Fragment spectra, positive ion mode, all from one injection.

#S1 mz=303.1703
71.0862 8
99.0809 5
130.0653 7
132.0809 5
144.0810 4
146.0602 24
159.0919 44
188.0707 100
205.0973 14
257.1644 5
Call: Fragment formulas: 188.0707 C11H10NO2+, 159.0919 C10H11N2+, 146.0602 C9H8NO+. Likely formula C17H22N2O3 ([M+H]+, ion C17H23N2O3+). Class: Carboxylic acids and derivatives. (p = 1.00). Retention time: 3.6 min.
Structure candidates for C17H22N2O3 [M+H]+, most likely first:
- 2-(hexanoylamino)-3-(1H-indol-3-yl)propanoic acid, CCCCCC(=O)NC(Cc1c[nH]c2ccccc12)C(=O)O (in silico) (9%)
- 3-(1H-indol-3-yl)-2-(3-methylpentanoylamino)propanoic acid, CCC(C)CC(=O)NC(Cc1c[nH]c2ccccc12)C(=O)O (8%)
- CC(C)C(C)C(=O)NC(Cc1c[nH]c2ccccc12)C(=O)O (7%)
- not listed (76%)

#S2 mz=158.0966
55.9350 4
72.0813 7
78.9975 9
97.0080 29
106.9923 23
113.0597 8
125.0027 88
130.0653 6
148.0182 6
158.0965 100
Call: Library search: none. No formula scored well. Small ions: 130.0653 C9H8N+. Retention time: 3.6 min.

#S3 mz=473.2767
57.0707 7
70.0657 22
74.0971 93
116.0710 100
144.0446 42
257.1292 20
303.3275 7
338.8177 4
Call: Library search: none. No formula scored well. Small ions: 116.0710 C5H10NO2+, 70.0657 C4H8N+. Possible markers: 70.0657 (proline immonium). Retention time: 3.6 min.

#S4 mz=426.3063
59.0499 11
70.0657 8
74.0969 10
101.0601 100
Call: Likely formula C20H40O8 ([M+NH4]+, ion C20H44NO8+). This scan alone may not settle the call. (p = 0.72). Retention time: 3.6 min.

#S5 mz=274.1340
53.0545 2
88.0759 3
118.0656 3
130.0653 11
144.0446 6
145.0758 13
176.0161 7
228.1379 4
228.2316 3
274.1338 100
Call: Likely formula C18H15N3 ([M+H]+, ion C18H16N3+). This scan alone may not settle the call. (p = 0.87). Retention time: 3.6 min.
Structure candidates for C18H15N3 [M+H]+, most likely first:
- Cc1nc(Cc2c[nH]c3ccccc23)nc2ccccc12 (in silico) (13%)
- 2-(indol-1-ylmethyl)-4-methylquinazoline, Cc1nc(Cn2ccc3ccccc32)nc2ccccc12 (5%)
- not listed (82%)

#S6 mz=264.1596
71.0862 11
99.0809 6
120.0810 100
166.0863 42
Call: Main product ions: 166.0863 C9H12NO2+, 120.0810 C8H10N+. [M+H]+ of C15H21NO3; a weak lead is 2-(4-methylpentanoylamino)-3-phenylpropanoic acid, CC(C)CCC(=O)NC(Cc1ccccc1)C(=O)O or something close to it. Class: Carboxylic acids and derivatives. (p = 0.51). Retention time: 3.6 min.
Structure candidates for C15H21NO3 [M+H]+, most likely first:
- Phe-C6:0, CCCCCC(=O)NC(Cc1ccccc1)C(=O)O (10%)
- 2-(4-methylpentanoylamino)-3-phenylpropanoic acid, CC(C)CCC(=O)NC(Cc1ccccc1)C(=O)O (7%)
- not listed (83%)

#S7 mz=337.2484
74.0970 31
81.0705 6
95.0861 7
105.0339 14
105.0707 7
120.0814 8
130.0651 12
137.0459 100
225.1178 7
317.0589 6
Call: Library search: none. No formula scored well. Small ions: 137.0459 C5H5N4O+, 130.0651 C9H8N+, 120.0814 C8H10N+, 95.0861 C7H11+, 74.0970 C4H12N+. Retention time: 3.6 min.

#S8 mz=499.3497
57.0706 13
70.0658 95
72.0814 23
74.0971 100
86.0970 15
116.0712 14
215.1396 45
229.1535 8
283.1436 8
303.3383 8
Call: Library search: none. No formula scored well. Small ions: 116.0712 C5H10NO2+, 86.0970 C5H12N+. Retention time: 3.7 min.

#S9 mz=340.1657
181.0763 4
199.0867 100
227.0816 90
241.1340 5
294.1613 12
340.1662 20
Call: Fragments: 294.1613 C18H20N3O+, 241.1340 C15H17N2O+, 227.0816 C13H11N2O2+, 199.0867 C12H11N2O+. [M+H]+ of C19H21N3O3; a weak lead is Cc1nc(C(=O)NC(CC(C)C)C(=O)O)cc2c1[nH]c1ccccc12 or something close to it. (p = 0.51). Retention time: 3.7 min.
Structure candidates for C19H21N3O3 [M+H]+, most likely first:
- CCC(C)C(NC(=O)c1cc2c([nH]c3ccccc32)c(C)n1)C(=O)O (30%)
- Cc1nc(C(=O)NC(CC(C)C)C(=O)O)cc2c1[nH]c1ccccc12 (30%)
- not listed (40%)

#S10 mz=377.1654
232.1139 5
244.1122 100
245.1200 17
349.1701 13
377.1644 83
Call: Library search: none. Candidate ion formulas, none certain: C26H21N2O+ 0.81. Top candidate: [M+H]+ of C26H20N2O. Under C26H21N2O+: fragment formulas: 349.1701 C25H21N2+, 244.1122 C18H14N+. Precursor loses CO to 349.1701. Retention time: 3.7 min.

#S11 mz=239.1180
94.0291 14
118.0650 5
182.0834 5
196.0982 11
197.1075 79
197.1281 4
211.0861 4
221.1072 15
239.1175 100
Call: Fragment formulas: 221.1072 C15H13N2+, 211.0861 C13H11N2O+, 197.1075 C13H13N2+, 118.0650 C8H8N+, 94.0291 C5H4NO+. Likely formula C15H14N2O ([M+H]+, ion C15H15N2O+). (p = 0.80). Retention time: 3.7 min.

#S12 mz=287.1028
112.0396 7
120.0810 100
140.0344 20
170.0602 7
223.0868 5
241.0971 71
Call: Assigned ions: 241.0971 C14H13N2O2+, 120.0810 C8H10N+. [M+H]+ of C15H14N2O4; best candidate, uncertain: O=C(NC(Cc1ccccc1)C(=O)O)c1ncccc1O. (p = 0.68). Retention time: 3.7 min.
Structure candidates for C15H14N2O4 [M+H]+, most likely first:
- O=C(NC(Cc1ccccc1)C(=O)O)c1ncccc1O (68%)
- not listed (32%)

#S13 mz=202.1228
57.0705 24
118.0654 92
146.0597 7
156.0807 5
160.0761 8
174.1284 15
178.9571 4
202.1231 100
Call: Assigned ions: 174.1284 C12H16N+, 160.0761 C10H10NO+, 156.0807 C11H10N+, 146.0597 C9H8NO+, 118.0654 C8H8N+, 57.0705 C4H9+. Likely formula C13H15NO ([M+H]+, ion C13H16NO+). (p = 0.76). Retention time: 3.7 min.
Structure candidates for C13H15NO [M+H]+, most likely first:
- 1-(1H-indol-3-yl)-2-methylbutan-1-one, CCC(C)C(=O)c1c[nH]c2ccccc12 (10%)
- not listed (90%)

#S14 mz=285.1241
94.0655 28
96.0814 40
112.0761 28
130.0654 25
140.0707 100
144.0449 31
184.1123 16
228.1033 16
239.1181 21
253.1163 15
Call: Assigned ions: 144.0449 C9H6NO+, 140.0707 C7H10NO2+, 130.0654 C9H8N+, 112.0761 C6H10NO+, 96.0814 C6H10N+, 94.0655 C6H8N+. Likely formula C16H16N2O3 ([M+H]+, ion C16H17N2O3+). (p = 0.87). Retention time: 3.7 min.

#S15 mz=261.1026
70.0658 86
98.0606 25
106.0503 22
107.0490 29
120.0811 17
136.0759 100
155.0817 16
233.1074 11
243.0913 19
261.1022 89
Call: Composition C17H13N2O+; not identified further. This scan alone may not settle the call. Retention time: 3.7 min.

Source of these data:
Species: Bacillus subtilis
This injection: treatment: asulam
Study: ChemProp2-Xenobiotic Metabolism
